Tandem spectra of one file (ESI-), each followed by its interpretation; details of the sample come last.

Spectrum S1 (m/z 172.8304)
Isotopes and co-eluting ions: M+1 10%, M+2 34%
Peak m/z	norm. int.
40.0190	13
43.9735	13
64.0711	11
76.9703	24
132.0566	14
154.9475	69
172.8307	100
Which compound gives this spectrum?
Likely inorganic or metal-containing ion. A better scan would help confirm this. Observed at 4.3 min. CE 77.

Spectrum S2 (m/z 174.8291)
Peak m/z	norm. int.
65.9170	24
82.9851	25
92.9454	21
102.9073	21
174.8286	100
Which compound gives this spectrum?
Likely inorganic or metal-containing ion. Observed at 4.3 min. CE 77.

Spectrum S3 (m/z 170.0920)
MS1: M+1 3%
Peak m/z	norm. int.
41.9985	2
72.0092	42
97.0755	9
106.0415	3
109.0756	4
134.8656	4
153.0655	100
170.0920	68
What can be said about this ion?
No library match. No formula scored well. Neutral losses: NH3 to 153.0655. Observed at 4.3 min. CE 77.

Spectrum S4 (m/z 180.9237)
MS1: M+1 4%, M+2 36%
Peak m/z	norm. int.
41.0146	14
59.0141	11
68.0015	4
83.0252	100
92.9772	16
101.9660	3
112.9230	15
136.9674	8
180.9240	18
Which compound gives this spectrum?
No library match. No formula scored well. Observed at 4.3 min. CE 77.

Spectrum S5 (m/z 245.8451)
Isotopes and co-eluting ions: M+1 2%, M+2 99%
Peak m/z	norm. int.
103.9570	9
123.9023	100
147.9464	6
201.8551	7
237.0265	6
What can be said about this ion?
Likely inorganic or metal-containing ion. Observed at 4.3 min. CE 77.

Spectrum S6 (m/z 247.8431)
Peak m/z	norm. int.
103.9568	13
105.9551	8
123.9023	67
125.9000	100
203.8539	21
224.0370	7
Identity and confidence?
Likely inorganic or metal-containing ion. Observed at 4.3 min. CE 77.

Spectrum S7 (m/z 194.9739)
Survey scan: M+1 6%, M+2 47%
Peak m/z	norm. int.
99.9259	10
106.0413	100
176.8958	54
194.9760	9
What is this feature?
Likely inorganic or metal-containing ion. A better scan would help confirm this. Observed at 4.3 min. CE 77.

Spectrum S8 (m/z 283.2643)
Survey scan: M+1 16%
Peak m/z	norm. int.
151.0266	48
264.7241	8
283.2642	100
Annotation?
Composition C18H35O2-; not identified further. A better scan would help confirm this. Observed at 4.3 min. CE 77.

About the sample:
Mass spectrometer: Thermo Orbitrap Exploris 240
Preparation in this study: Cells quenched, chloroform/methanol/water extraction with freeze-thaw, methanol precipitation, HILIC (Z-HILIC) Vanquish UHPLC on Orbitrap Exploris 240, positive and negative ESI, data-dependent MS/MS.
Run type: pooled QC
Run details: material: Bacterial cells
Study: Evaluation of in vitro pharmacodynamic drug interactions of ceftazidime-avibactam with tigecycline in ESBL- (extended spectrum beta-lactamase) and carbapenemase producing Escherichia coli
